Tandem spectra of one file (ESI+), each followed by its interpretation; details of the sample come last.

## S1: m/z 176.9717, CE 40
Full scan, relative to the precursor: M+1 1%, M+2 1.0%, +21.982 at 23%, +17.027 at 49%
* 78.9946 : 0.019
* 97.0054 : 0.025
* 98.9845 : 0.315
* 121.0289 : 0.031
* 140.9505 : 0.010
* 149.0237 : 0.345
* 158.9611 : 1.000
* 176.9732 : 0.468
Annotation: [M+H]+ of CH6O6P2; a weak lead is Medronic acid, O=P(O)(O)CP(=O)(O)O or something close to it. Eluted at 10.9 min.
Structure candidates for CH6O6P2 [M+H]+, most likely first: 48% Medronic acid, O=P(O)(O)CP(=O)(O)O | 52% not listed
Fragment ions: 158.9611 CH5O5P2+ loss of H2O | 176.9732 CH7O6P2+ precursor

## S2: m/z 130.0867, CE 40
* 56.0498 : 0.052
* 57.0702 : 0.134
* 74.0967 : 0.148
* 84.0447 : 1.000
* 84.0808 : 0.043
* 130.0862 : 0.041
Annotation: C6H12NO2+; most likely C6H11NO2 as [M+H]+. No structure assigned. Likely class: Carboxylic acids and derivatives. The spectrum may be mixed. Eluted at 10.9 min.
Structure candidates for C6H11NO2 [M+H]+, most likely first: 38% Pipecolic acid, O=C(O)C1CCCCN1 | 62% not listed
Fragment ions: 56.0498 C3H6N+ loss of C3H6O2 | 57.0702 C4H9+ loss of C2H3NO2 | 74.0967 C4H12N+ loss of C2O2 | 84.0447 C4H6NO+ loss of C2H6O | 84.0808 C5H10N+ loss of CH2O2 | 130.0862 C6H12NO2+ precursor

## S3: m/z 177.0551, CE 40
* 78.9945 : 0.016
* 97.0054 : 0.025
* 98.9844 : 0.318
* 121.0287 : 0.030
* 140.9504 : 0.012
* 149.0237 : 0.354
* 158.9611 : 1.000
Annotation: Probably not a sample metabolite as such: calcium adduct ion, CaC4H13N2O3+. The spectrum may be mixed. Eluted at 10.9 min.

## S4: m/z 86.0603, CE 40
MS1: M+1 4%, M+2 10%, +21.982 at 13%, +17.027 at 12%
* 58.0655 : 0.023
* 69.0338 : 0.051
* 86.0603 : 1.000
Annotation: C4H8NO+; most likely C4H7NO as [M+H]+. No structure assigned. Eluted at 10.8 min.
Fragment ions: 58.0655 C3H8N+ loss of CO | 69.0338 C4H5O+ loss of NH3 | 86.0603 C4H8NO+ precursor

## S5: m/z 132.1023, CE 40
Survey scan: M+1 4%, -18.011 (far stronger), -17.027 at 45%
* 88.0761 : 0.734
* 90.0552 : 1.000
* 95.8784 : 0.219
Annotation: C6H14NO2+; most likely C6H13NO2 as [M+H]+. No structure assigned. Eluted at 10.9 min.
Fragment ions: 88.0761 C4H10NO+ loss of C2H4O | 90.0552 C3H8NO2+ loss of C3H6

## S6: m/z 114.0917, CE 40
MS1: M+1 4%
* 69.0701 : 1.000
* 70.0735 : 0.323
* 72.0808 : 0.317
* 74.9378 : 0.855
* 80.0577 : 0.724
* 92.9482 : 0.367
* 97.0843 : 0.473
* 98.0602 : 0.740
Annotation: C6H12NO+; most likely C6H11NO as [M+H]+. No structure assigned. Much of the strong signal is not assigned to this ion. Eluted at 10.9 min.

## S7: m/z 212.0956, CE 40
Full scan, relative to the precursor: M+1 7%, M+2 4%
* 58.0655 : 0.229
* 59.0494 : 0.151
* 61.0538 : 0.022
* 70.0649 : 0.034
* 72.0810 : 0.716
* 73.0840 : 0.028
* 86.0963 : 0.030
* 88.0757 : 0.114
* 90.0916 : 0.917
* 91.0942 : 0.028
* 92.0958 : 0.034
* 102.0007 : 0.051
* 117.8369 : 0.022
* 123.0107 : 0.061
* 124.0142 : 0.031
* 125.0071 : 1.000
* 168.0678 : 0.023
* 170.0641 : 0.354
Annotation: C7H18NO4S+; most likely C7H17NO4S as [M+H]+. No structure assigned. Eluted at 10.9 min.
Structure candidates for C7H17NO4S [M+H]+, most likely first: 36% C[N+](C)(CCO)CCCS(=O)(=O)[O-] | 4% CCN(CCO)CCCS(=O)(=O)O (in silico) | 60% not listed
Fragment ions: 58.0655 C3H8N+ loss of C4H10O4S | 59.0494 C3H7O+ loss of C4H11NO3S | 72.0810 C4H10N+ loss of C3H8O4S | 88.0757 C4H10NO+ loss of C3H8O3S | 90.0916 C4H12NO+ loss of C3H6O3S | 102.0007 C3H4NOS+ loss of C4H14O3 | 123.0107 C3H7O3S+ loss of C4H11NO

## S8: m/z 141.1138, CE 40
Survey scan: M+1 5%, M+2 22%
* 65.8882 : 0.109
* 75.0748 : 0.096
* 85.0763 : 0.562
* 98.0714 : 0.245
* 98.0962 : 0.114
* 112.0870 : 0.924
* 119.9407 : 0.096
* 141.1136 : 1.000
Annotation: [M+H]+ of C6H12N4; probably Methenamine, C1N2CN3CN1CN(C2)C3 or a near isomer. Eluted at 10.8 min.
Structure candidates for C6H12N4 [M+H]+, most likely first: 43% Methenamine, C1N2CN3CN1CN(C2)C3 | 57% not listed
Fragment ions: 85.0763 C4H9N2+ loss of C2H4N2 | 98.0714 C4H8N3+ loss of C2H5N | 112.0870 C5H10N3+ loss of CH3N | 141.1136 C6H13N4+ precursor

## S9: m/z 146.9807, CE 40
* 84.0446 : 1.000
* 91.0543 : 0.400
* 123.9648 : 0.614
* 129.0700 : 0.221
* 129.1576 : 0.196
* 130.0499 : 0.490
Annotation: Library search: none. No confident formula. The spectrum may be mixed. Eluted at 10.9 min.

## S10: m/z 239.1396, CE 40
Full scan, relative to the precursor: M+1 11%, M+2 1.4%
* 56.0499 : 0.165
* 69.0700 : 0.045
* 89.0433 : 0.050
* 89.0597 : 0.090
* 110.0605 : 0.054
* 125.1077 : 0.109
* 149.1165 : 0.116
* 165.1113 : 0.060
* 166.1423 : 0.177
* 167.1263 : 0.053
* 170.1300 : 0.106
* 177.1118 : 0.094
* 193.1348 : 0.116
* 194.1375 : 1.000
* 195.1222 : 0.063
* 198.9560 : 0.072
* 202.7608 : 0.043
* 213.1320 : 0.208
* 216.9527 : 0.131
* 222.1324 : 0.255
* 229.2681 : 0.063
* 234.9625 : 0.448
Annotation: Best ion formula, uncertain: C12H19N2O3+. Another ion of the same compound would help confirm this. Much of the strong signal is not assigned to this ion. Eluted at 10.9 min.

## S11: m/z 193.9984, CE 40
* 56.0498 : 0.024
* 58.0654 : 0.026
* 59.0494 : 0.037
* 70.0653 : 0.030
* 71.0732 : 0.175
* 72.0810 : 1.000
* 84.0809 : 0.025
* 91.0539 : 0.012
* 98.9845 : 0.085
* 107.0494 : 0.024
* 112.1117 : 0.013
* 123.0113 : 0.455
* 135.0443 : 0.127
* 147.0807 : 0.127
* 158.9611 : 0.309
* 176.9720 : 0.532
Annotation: CH10NO6P2+; most likely CH6O6P2 as [M+NH4]+. No structure assigned. The spectrum may be mixed. Eluted at 10.9 min.

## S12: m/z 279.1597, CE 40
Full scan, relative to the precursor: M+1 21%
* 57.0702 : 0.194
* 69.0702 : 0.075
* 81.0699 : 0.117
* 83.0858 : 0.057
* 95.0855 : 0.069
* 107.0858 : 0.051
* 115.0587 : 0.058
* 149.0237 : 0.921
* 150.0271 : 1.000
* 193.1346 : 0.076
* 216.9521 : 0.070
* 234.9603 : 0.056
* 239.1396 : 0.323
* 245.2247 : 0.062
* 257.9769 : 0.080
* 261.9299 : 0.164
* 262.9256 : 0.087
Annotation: Composition C16H23O4+; not identified further. Much of the strong signal is not assigned to this ion. Eluted at 10.9 min.

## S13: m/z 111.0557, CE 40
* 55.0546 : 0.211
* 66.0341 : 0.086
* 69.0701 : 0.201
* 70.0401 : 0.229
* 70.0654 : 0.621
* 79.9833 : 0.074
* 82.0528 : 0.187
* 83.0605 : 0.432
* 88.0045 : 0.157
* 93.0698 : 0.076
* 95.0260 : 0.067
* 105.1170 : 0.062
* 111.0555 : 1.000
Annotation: C5H7N2O+; most likely C5H6N2O as [M+H]+. No structure assigned. The spectrum may be mixed. Eluted at 10.9 min.

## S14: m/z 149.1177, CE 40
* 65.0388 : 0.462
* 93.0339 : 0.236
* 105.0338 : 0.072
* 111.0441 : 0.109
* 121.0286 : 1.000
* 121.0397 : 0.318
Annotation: Best ion formula, uncertain: C7H17O3+. The spectrum may be mixed. Eluted at 10.8 min.

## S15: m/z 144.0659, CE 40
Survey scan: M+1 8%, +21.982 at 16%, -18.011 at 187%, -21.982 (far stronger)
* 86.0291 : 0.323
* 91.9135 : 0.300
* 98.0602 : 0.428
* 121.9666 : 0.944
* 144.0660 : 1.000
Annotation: Best ion formula, uncertain: C6H10NO3+. Eluted at 10.8 min.

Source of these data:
Acquired on: Thermo Q Exactive HF-X Orbitrap
Method: positive ion data-dependent MS/MS
Run type: pooled QC
This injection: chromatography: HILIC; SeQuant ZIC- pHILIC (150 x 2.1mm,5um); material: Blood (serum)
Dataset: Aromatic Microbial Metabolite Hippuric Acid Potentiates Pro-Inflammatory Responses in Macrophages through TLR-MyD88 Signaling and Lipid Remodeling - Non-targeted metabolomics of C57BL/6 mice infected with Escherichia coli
